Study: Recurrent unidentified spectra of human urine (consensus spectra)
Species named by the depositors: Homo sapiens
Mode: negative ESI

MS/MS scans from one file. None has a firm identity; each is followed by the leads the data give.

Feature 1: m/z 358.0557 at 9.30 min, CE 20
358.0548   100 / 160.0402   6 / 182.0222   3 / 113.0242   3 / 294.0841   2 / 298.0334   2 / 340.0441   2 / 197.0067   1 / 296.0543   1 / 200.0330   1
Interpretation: Losses from the precursor: H2O to 340.0441, C2H4O2 to 298.0334, C6H8O6 to 182.0222. Small ions: 113.0242 C5H5O3-. Often a marker: 113.0242 (hexuronic acid or hexose fragment); isomers are possible.

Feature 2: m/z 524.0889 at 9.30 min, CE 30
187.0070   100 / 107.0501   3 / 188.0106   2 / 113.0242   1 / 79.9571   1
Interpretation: Ranked ion formulas (unconfirmed): C22H22NO12S- 0.49.

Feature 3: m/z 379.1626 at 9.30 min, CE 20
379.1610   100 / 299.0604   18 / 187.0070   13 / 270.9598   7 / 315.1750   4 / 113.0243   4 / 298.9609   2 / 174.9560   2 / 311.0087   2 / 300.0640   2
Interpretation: Small ions: 113.0243 C5H5O3-. Often a marker: 113.0243 (hexuronic acid or hexose fragment); isomers are possible.

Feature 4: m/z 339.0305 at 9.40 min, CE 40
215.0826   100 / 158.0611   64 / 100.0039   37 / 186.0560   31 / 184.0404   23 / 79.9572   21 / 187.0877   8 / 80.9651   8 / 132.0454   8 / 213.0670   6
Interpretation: Ranked ion formulas (unconfirmed): C13H11N2O7S- 0.50. If right, neutral C13H12N2O7S, [M-H]-. Under C13H11N2O7S-: main product ions: 215.0826 C12H11N2O2-, 213.0670 C12H9N2O2-, 187.0877 C11H11N2O-, 186.0560 C11H8NO2-, 184.0404 C11H6NO2-, 158.0611 C10H8NO-, 132.0454 C8H6NO-, 100.0039 C3H2NO3-, 80.9651 HO3S-.

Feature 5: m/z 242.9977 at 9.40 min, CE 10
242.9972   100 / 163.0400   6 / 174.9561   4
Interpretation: C9H7O6S-; most likely C9H8O6S as [M-H]-. No structure assigned. A better scan would help confirm this.
Annotated peaks: 163.0400 C9H7O3- (loss of SO3); 242.9972 C9H7O6S- precursor

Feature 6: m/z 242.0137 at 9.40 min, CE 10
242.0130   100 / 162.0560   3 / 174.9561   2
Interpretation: C9H8NO5S-; most likely C9H9NO5S as [M-H]-. No structure assigned. A better scan would help confirm this.
Annotated peaks: 162.0560 C9H8NO2- (loss of SO3); 242.0130 C9H8NO5S- precursor

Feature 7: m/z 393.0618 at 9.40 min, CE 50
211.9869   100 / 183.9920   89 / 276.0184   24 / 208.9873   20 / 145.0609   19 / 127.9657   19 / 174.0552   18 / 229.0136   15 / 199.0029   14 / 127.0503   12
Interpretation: Small ions: 145.0609 C5H9N2O3-. Ranked ion formulas (unconfirmed): C13H17N2O10S- 0.13.

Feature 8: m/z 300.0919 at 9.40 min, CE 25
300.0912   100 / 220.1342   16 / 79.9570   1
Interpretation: C13H18NO5S-; most likely C13H19NO5S as [M-H]-. No structure assigned.
Annotated peaks: 220.1342 C13H18NO2- (loss of SO3); 300.0912 C13H18NO5S- precursor
